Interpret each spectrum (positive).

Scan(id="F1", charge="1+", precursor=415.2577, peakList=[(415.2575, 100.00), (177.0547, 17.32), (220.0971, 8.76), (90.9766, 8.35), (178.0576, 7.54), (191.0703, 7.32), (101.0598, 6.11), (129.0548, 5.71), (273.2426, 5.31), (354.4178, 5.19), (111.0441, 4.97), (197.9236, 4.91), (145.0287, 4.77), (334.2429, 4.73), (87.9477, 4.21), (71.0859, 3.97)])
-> Ion formula probably C22H36N2NaO4+. This ion alone may not settle the call. Confidence 0.72. Eluted at 211 s.
Peak assignments: m/z 71.0859 C5H11+; m/z 101.0598 C5H9O2+; m/z 111.0441 C6H7O2+; m/z 129.0548 C6H9O3+; m/z 145.0287 C9H5O2+; m/z 177.0547 C10H9O3+; m/z 191.0703 C11H11O3+; m/z 220.0971 C12H14NO3+; m/z 273.2426 C16H33O3+; m/z 415.2575 precursor

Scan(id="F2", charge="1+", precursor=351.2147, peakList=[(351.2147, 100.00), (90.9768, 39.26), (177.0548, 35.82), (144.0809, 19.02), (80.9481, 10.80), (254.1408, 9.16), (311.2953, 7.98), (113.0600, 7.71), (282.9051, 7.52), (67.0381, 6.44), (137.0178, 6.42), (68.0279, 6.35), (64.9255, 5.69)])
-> Ion formula probably C18H32NaO5+. A better scan would help confirm this. Eluted at 215 s.

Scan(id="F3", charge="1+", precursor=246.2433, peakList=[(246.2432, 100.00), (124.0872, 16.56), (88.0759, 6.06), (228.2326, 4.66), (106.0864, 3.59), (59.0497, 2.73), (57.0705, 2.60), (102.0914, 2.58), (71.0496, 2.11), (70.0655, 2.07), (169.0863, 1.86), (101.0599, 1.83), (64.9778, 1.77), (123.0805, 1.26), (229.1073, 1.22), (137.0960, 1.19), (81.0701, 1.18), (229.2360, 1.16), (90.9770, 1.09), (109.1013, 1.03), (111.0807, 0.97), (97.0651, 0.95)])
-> The ion is C14H32NO2+. Likely class: Fatty Acyls. Confidence 1.00. Eluted at 216 s.
Peak assignments: m/z 57.0705 C4H9+; m/z 59.0497 C3H7O+; m/z 71.0496 C4H7O+; m/z 81.0701 C6H9+; m/z 97.0651 C6H9O+; m/z 101.0599 C5H9O2+; m/z 109.1013 C8H13+; m/z 111.0807 C7H11O+; m/z 228.2326 C14H30NO+ (loss of H2O); m/z 246.2432 precursor

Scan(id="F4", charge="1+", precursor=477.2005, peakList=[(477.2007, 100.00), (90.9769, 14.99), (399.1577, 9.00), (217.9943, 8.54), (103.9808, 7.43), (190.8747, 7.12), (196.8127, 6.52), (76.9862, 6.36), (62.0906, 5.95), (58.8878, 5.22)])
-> The ion is C25H30N2NaO6+. This ion alone may not settle the call. Eluted at 203 s.

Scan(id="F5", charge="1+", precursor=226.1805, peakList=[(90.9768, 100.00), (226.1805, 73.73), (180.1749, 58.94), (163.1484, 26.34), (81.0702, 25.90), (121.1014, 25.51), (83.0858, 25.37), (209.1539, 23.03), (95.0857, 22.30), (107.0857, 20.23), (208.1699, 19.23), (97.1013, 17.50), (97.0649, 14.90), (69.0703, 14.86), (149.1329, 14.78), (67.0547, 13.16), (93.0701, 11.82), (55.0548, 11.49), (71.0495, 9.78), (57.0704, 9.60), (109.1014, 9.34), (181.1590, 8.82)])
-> Ion formula probably C13H24NO2+. Confidence 0.88. Eluted at 221 s.
Peak assignments: m/z 55.0548 C4H7+; m/z 57.0704 C4H9+; m/z 67.0547 C5H7+; m/z 69.0703 C5H9+; m/z 71.0495 C4H7O+; m/z 81.0702 C6H9+; m/z 83.0858 C6H11+; m/z 93.0701 C7H9+; m/z 95.0857 C7H11+; m/z 97.0649 C6H9O+; m/z 97.1013 C7H13+; m/z 107.0857 C8H11+; m/z 109.1014 C8H13+; m/z 121.1014 C9H13+; m/z 149.1329 C11H17+ (loss of C2H7NO2); m/z 163.1484 C12H19+ (loss of CH5NO2); m/z 180.1749 C12H22N+ (loss of CH2O2); m/z 181.1590 C12H21O+ (loss of CH3NO); m/z 208.1699 C13H22NO+ (loss of H2O); m/z 209.1539 C13H21O2+ (loss of NH3); m/z 226.1805 precursor

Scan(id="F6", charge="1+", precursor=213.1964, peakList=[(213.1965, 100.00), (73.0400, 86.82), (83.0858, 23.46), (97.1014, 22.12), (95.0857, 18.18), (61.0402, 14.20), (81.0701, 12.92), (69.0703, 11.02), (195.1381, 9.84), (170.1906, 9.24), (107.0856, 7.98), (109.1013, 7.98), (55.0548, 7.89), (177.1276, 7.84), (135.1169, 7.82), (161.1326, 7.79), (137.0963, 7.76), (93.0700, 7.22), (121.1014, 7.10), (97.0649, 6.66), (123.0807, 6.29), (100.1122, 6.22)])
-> C12H25N2O+; most likely C12H24N2O as [M+H]+. No structure assigned. Confidence 0.82. Eluted at 212 s.
Peak assignments: m/z 55.0548 C4H7+; m/z 69.0703 C5H9+; m/z 73.0400 C2H5N2O+; m/z 81.0701 C6H9+; m/z 83.0858 C6H11+; m/z 93.0700 C7H9+; m/z 95.0857 C7H11+; m/z 97.0649 C6H9O+; m/z 97.1014 C7H13+; m/z 100.1122 C6H14N+; m/z 107.0856 C8H11+; m/z 109.1013 C8H13+; m/z 121.1014 C9H13+ (loss of C3H12N2O); m/z 135.1169 C10H15+ (loss of C2H10N2O); m/z 170.1906 C11H24N+ (loss of HNCO); m/z 213.1965 precursor

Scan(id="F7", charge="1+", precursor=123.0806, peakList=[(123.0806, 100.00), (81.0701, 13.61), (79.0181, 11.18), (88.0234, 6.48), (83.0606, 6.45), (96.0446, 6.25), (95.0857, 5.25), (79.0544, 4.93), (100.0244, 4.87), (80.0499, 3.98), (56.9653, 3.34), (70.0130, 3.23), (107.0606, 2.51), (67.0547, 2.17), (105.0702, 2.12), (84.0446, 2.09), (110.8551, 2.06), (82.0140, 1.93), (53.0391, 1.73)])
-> C8H11O+; most likely C8H10O as [M+H]+. No structure assigned. Eluted at 219 s.

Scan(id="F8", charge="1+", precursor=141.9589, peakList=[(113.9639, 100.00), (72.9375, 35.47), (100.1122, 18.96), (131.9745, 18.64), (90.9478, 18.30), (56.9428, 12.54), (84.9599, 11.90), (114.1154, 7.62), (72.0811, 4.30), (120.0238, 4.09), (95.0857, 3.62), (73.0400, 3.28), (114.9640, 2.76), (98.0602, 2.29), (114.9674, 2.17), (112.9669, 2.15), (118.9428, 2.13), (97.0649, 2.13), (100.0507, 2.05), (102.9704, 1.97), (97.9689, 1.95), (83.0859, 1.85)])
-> Reads as inorganic or metal-containing ion. Confidence 0.80. Eluted at 209 s.

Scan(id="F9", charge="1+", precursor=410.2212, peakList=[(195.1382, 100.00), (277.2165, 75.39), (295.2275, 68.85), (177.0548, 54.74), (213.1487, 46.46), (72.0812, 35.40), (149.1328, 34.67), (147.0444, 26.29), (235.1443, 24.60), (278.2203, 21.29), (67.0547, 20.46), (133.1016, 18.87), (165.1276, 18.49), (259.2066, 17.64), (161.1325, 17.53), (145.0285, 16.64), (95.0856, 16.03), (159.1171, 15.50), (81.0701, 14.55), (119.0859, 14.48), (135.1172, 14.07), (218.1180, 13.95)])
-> Ion formula probably C18H36NO7S+. A better scan would help confirm this. Confidence 0.87. Eluted at 205 s.
Peak assignments: m/z 67.0547 C5H7+; m/z 81.0701 C6H9+; m/z 95.0856 C7H11+; m/z 119.0859 C9H11+; m/z 133.1016 C10H13+; m/z 135.1172 C10H15+; m/z 145.0285 C9H5O2+; m/z 147.0444 C9H7O2+; m/z 149.1328 C11H17+; m/z 159.1171 C12H15+; m/z 161.1325 C12H17+; m/z 165.1276 C11H17O+; m/z 177.0548 C10H9O3+; m/z 195.1382 C12H19O2+; m/z 213.1487 C12H21O3+; m/z 218.1180 C13H16NO2+

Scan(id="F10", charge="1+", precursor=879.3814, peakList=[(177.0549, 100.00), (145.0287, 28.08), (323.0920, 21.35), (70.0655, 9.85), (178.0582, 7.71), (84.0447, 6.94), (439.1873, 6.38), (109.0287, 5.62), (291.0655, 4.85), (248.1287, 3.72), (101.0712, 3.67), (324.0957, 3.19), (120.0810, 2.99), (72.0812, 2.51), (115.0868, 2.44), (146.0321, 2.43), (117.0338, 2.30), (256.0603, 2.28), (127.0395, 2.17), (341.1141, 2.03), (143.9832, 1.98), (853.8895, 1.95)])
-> Fragments with one fitting formula: 109.0287 C6H5O2+, 84.0447 C4H6NO+, 70.0655 C4H8N+. Eluted at 208 s.

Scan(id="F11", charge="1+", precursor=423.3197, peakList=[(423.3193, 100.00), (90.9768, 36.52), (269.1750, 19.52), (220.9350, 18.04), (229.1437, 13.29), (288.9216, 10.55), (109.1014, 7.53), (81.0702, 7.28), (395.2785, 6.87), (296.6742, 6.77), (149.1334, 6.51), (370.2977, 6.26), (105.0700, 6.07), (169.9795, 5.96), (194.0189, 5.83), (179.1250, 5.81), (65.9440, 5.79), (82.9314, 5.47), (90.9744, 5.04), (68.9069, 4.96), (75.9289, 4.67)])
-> The ion is C22H44N2NaO4+. This ion alone may not settle the call. Eluted at 212 s.

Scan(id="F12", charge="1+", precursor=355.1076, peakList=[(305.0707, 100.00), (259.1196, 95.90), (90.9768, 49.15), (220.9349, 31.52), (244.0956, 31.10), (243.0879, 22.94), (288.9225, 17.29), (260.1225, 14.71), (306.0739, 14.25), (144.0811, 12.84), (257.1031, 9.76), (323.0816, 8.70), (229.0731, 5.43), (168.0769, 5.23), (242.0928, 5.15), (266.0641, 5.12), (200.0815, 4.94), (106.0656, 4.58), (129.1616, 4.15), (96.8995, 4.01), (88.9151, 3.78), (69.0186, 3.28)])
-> C14H19N4O5S+; most likely C14H18N4O5S as [M+H]+. No structure assigned. A better scan would help confirm this. Confidence 0.90. Eluted at 216 s.
Peak assignments: m/z 106.0656 C7H8N+; m/z 144.0811 C10H10N+; m/z 168.0769 C7H10N3O2+; m/z 200.0815 C11H10N3O+; m/z 242.0928 C13H12N3O2+; m/z 243.0879 C12H11N4O2+; m/z 244.0956 C12H12N4O2+•; m/z 257.1031 C13H13N4O2+ (loss of CH6O3S); m/z 259.1196 C13H15N4O2+ (loss of CH4O3S); m/z 305.0707 C13H13N4O3S+ (loss of CH6O2); m/z 323.0816 C13H15N4O4S+ (loss of CH4O)

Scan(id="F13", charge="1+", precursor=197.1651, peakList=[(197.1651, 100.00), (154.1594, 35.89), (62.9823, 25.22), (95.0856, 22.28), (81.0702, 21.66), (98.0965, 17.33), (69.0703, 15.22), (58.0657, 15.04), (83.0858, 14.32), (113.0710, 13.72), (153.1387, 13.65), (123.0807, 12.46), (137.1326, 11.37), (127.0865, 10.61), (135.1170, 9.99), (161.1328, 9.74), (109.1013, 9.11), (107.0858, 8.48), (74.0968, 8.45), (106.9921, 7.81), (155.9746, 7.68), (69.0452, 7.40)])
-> C11H21N2O+; most likely C11H20N2O as [M+H]+. No structure assigned. Confidence 0.73. Eluted at 218 s.
Peak assignments: m/z 58.0657 C3H8N+; m/z 69.0452 C3H5N2+; m/z 69.0703 C5H9+; m/z 74.0968 C4H12N+; m/z 81.0702 C6H9+; m/z 83.0858 C6H11+; m/z 95.0856 C7H11+; m/z 98.0965 C6H12N+ (loss of C5H9NO); m/z 107.0858 C8H11+ (loss of C3H10N2O); m/z 109.1013 C8H13+ (loss of C3H8N2O); m/z 113.0710 C5H9N2O+ (loss of C6H12); m/z 123.0807 C8H11O+ (loss of C3H10N2); m/z 127.0865 C6H11N2O+ (loss of C5H10); m/z 135.1170 C10H15+ (loss of CH6N2O); m/z 137.1326 C10H17+ (loss of CH4N2O); m/z 153.1387 C9H17N2+ (loss of C2H4O); m/z 154.1594 C10H20N+ (loss of HNCO); m/z 197.1651 precursor

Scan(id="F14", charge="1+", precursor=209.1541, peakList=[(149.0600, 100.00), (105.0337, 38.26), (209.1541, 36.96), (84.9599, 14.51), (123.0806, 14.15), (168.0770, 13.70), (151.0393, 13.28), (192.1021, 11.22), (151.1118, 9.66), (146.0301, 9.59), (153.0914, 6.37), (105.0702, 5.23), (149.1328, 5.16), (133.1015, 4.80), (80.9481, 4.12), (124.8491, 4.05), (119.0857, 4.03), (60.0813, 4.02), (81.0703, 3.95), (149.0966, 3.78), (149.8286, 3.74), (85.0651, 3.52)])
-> The ion is C13H21O2+. A better scan would help confirm this. Some main peaks are unassigned, so the spectrum may be mixed. Eluted at 217 s.

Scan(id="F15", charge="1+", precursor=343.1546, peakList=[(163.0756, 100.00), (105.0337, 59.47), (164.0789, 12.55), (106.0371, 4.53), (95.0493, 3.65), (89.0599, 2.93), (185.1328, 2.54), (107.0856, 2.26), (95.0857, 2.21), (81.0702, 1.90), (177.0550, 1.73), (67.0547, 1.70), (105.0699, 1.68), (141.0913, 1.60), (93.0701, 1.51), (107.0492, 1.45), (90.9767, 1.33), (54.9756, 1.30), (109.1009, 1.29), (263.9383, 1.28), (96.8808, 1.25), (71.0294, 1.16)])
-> [M+H]+ of C20H22O5; best candidate, uncertain: Di(propylene glycol) dibenzoate, CC(COCC(C)OC(=O)c1ccccc1)OC(=O)c1ccccc1. Likely class: Benzene and substituted derivatives. Confidence 0.60. Eluted at 209 s.
Peak assignments: m/z 105.0337 C7H5O+; m/z 163.0756 C10H11O2+
Possible structures for C20H22O5 [M+H]+ (probability): Di(propylene glycol) dibenzoate, CC(COCC(C)OC(=O)c1ccccc1)OC(=O)c1ccccc1 60%; 2-(2-benzoyloxypropoxy)propyl benzoate, CC(COC(=O)c1ccccc1)OCC(C)OC(=O)c1ccccc1 11%; 3-(3-benzoyloxypropoxy)propyl benzoate, O=C(OCCCOCCCOC(=O)c1ccccc1)c1ccccc1 10%; 2-(1-benzoyloxypropan-2-yloxy)propyl benzoate, CC(COC(=O)c1ccccc1)OC(C)COC(=O)c1ccccc1 9%; not listed 10%

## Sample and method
Sample origin: Mus musculus
Acquired on: Q Exactive
Method: C18 positive mode DDA Q Exactive
Material: feces
Data set: Maternal Infant Mouse Antibiotics
